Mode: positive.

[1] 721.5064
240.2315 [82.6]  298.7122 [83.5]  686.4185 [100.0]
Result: Tentative composition C44H70N2O4P+. Another ion of the same compound would help confirm this. Observed at 17.5 min. Collision energy 30.

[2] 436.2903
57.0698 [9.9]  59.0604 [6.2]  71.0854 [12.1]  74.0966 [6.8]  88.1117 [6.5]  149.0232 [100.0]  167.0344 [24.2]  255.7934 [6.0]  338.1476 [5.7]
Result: Small ions: 88.1117 C5H14N+, 74.0966 C4H12N+, 71.0854 C5H11+, 59.0604 C2H7N2+, 57.0698 C4H9+. The spectrum may be mixed. Observed at 17.5 min. Collision energy 30.

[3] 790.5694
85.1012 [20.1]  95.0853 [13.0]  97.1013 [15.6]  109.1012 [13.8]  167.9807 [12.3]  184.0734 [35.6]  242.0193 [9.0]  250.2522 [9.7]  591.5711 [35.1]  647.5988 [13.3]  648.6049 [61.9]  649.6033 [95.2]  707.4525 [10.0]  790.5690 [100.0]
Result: Small ions: 109.1012 C8H13+, 97.1013 C7H13+, 95.0853 C7H11+, 85.1012 C6H13+. The spectrum may be mixed. Observed at 17.7 min. Collision energy 30.

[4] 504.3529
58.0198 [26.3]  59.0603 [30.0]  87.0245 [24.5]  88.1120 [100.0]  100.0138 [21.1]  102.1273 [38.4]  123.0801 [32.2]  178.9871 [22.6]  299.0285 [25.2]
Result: Small ions: 123.0801 C8H11O+, 102.1273 C6H16N+, 88.1120 C5H14N+, 59.0603 C2H7N2+. The spectrum may be mixed. Observed at 17.8 min. Collision energy 30.

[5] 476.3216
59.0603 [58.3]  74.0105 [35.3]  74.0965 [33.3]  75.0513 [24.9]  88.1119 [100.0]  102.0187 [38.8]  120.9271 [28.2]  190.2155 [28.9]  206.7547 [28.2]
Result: Small ions: 102.0187 C3H4NO3+, 88.1119 C5H14N+, 74.0965 C4H12N+, 59.0603 C2H7N2+. The spectrum may be mixed. Observed at 17.9 min. Collision energy 30.

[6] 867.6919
172.0969 [18.2](C8H14NO3+)  200.2097 [6.4]  240.0620 [6.0]  456.5007 [6.7]  634.1573 [7.9]  684.6281 [100.0](C45H82NO3+ (C3H15NNaO4P lost))  685.6227 [7.8]  808.6126 [84.9]  808.7579 [7.5]  867.6924 [27.0](C48H97N2NaO7P+ precursor)
Result: Tentative composition C48H97N2NaO7P+. Another ion of the same compound would help confirm this. Confidence 0.68. Observed at 18.0 min. Collision energy 30.

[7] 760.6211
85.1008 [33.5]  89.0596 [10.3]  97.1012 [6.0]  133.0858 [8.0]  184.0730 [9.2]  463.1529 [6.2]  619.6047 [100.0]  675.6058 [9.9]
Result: Ion formula C43H87NO7P+; adduct and structure open. Observed at 18.1 min. Collision energy 30.

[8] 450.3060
59.0603 [40.6]  60.0807 [55.8](C3H10N+)  62.0768 [16.6]  88.1118 [100.0](C5H14N+)
Result: Tentative composition C22H44NO8+. Another ion of the same compound would help confirm this. Confidence 0.72. The spectrum may be mixed. Observed at 18.1 min. Collision energy 30.

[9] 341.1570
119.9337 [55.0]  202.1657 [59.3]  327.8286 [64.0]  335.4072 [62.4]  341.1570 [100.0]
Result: Tentative composition C15H26NaO7+. Another ion of the same compound would help confirm this. Much of the strong signal is not assigned to this ion. The spectrum may be mixed. Observed at 18.1 min. Collision energy 30.

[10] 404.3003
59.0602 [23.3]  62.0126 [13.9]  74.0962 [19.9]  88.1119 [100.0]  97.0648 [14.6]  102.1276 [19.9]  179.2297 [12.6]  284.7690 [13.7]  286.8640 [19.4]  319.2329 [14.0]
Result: Candidate ion formulas, none certain: C21H42NO6+ (49% of fragment height). Small ions: 102.1276 C6H16N+, 97.0648 C6H9O+, 88.1119 C5H14N+, 74.0962 C4H12N+, 59.0602 C2H7N2+. The spectrum may be mixed. Observed at 18.3 min. Collision energy 30.

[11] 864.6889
96.0772 [5.7](C4H11NNa+)  158.2322 [1.3]  173.1337 [1.5]  188.4408 [1.4]  218.4687 [1.4]  864.6885 [100.0](C49H95NNaO9+ precursor)
Result: Probably HexCer 43:1;O3, C49H95NO9, as [M+Na]+. Another ion of the same compound would help confirm this. Confidence 0.88. Observed at 18.4 min. Collision energy 30.

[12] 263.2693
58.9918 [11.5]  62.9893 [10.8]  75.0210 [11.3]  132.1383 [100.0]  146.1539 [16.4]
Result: Possibly a dimer of the ion at 132.1383. Small ions: 146.1539 C8H20NO+, 132.1383 C7H18NO+. Observed at 18.5 min. Collision energy 30.

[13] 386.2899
83.0433 [19.1]  88.1117 [100.0](C5H14N+)  97.0643 [20.3](C6H9O+)  102.1280 [28.1](C6H16N+)  188.9859 [16.4]
Result: Tentative composition C21H40NO5+. Confidence 0.89. The spectrum may be mixed. Observed at 18.8 min. Collision energy 30.

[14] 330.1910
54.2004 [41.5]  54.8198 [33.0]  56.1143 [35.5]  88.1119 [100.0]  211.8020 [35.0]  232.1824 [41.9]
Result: Tentative composition C16H28NO6+. Much of the strong signal is not assigned to this ion. The spectrum may be mixed. Observed at 18.9 min. Collision energy 30.

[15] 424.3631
60.9727 [46.4]  89.0597 [76.9]  105.0336 [47.5](C7H5O+)  133.0856 [100.0]  134.8695 [45.4]  239.1477 [56.8](C10H23O6+ (C12H27N lost))
Result: Tentatively Laureth-5, CCCCCCCCCCCCOCCOCCOCCOCCOCCO or a related isomer (C22H46O6, [M+NH4]+). Likely class: Organooxygen compounds. Confidence 0.66. The spectrum may be mixed. Observed at 18.9 min. Collision energy 30.
Chance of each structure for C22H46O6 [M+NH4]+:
  Laureth-5, CCCCCCCCCCCCOCCOCCOCCOCCOCCO 66%
  CCCCCCCCCCC(C)OCCOCCOCCOCCOCCO 6%
  something else 28%

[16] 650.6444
83.4506 [10.7]  88.1116 [12.5](C5H14N+)  135.0873 [10.5]  250.2524 [100.0](C17H32N+)
Result: Probably Cer 42:1;O2, C42H83NO3, as [M+H]+. Confidence 0.72. Observed at 19.0 min. Collision energy 30.

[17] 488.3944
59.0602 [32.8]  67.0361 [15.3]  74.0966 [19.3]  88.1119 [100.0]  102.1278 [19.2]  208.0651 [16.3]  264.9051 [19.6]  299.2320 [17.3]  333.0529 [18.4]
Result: Small ions: 102.1278 C6H16N+, 88.1119 C5H14N+, 74.0966 C4H12N+, 59.0602 C2H7N2+. The spectrum may be mixed. Observed at 19.0 min. Collision energy 30.

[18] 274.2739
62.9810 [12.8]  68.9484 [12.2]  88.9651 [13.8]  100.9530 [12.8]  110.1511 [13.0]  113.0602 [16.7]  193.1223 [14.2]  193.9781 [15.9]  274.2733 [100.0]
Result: Tentative composition C16H36NO2+. The spectrum may be mixed. Observed at 19.1 min. Collision energy 30.

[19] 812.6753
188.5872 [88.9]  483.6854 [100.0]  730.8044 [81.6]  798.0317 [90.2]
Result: Tentative composition C51H90NO6+. This scan alone may not settle the call. Much of the strong signal is not assigned to this ion. Observed at 19.4 min. Collision energy 30.

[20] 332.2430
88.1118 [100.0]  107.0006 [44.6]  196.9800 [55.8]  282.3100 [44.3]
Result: Tentative composition C17H34NO5+. The spectrum may be mixed. Observed at 19.5 min. Collision energy 30.

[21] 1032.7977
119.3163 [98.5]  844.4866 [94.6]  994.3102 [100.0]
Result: Ion formula C61H111NO9P+; adduct and structure open. This scan alone may not settle the call. Much of the strong signal is not assigned to this ion. Observed at 19.6 min. Collision energy 30.

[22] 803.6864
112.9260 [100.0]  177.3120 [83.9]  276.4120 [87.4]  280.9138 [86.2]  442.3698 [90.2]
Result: Ion formula C49H91N2O6+; adduct and structure open. Another ion of the same compound would help confirm this. Much of the strong signal is not assigned to this ion. Observed at 19.7 min. Collision energy 30.

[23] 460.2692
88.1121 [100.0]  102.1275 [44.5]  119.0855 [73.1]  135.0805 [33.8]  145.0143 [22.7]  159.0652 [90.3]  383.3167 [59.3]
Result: Candidate ion formulas, none certain: C26H38NO6+ (76% of fragment height). If C26H38NO6+: assigned ions: 159.0652 C7H11O4+, 135.0805 C9H11O+, 119.0855 C9H11+, 102.1275 C6H16N+, 88.1121 C5H14N+. The spectrum may be mixed. Observed at 19.7 min. Collision energy 30.

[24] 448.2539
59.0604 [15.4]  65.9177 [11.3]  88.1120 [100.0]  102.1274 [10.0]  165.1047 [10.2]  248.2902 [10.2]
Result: Small ions: 102.1274 C6H16N+, 88.1120 C5H14N+, 59.0604 C2H7N2+. The spectrum may be mixed. Observed at 19.7 min. Collision energy 30.

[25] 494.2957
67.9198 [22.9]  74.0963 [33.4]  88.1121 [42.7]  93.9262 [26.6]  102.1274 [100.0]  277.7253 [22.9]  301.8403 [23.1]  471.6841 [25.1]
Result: Candidate ion formulas, none certain: C23H44NO10+ (48% of fragment height). Small ions: 102.1274 C6H16N+, 88.1121 C5H14N+, 74.0963 C4H12N+. Observed at 19.9 min. Collision energy 30.

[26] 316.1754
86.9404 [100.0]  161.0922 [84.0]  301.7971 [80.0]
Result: Tentative composition C15H26NO6+. Another ion of the same compound would help confirm this. Much of the strong signal is not assigned to this ion. The spectrum may be mixed. Observed at 19.9 min. Collision energy 30.

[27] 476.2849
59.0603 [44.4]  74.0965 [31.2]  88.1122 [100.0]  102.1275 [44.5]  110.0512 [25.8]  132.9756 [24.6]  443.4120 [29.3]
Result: Small ions: 102.1275 C6H16N+, 88.1122 C5H14N+, 74.0965 C4H12N+, 59.0603 C2H7N2+. The spectrum may be mixed. Observed at 19.9 min. Collision energy 30.

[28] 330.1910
64.8909 [42.9]  77.9237 [54.6]  88.1116 [100.0](C5H14N+)  102.1275 [70.5](C6H16N+)
Result: Tentative composition C16H28NO6+. Confidence 0.89. The spectrum may be mixed. Observed at 20.0 min. Collision energy 30.
Chance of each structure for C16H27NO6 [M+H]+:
  Gabapentin enacarbil, CC(OC(=O)NCC1(CC(=O)O)CCCCC1)OC(=O)C(C)C 26%
  something else 74%

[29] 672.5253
89.0596 [94.3](C4H9O2+)  133.0856 [100.0](C6H13O3+)  177.1118 [28.9](C8H17O4+)  207.9064 [20.0]  449.4406 [24.9]  522.7325 [24.0]  594.0491 [22.4]
Result: Tentatively CCCCCCCCCCCCCCOCCOCCOCCOCCOCCOCCOCCOCCOCCOCCO or a related isomer (C34H70O11, [M+NH4]+). Likely class: Organooxygen compounds. Confidence 0.65. Observed at 20.0 min. Collision energy 30.
Chance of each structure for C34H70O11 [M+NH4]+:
  CCCCCCCCCCCCCCOCCOCCOCCOCCOCCOCCOCCOCCOCCOCCO 65%
  something else 35%

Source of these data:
Species: Caenorhabditis elegans
Mass spectrometer: Thermo Orbitrap ID-X Tribrid
Sample metadata: genotype: osm-8(dr170) mutant; time: day 1 adult; medium: NGM plates with OP50, 51 mM NaCl; method: positive mode lipidomics, C18; material: whole worms (day 1 adults); chromatography: Reversed phase; Thermo Accucore Vanquish C18+ UHPLC (100 x 2.1mm, 1.5um)
Title: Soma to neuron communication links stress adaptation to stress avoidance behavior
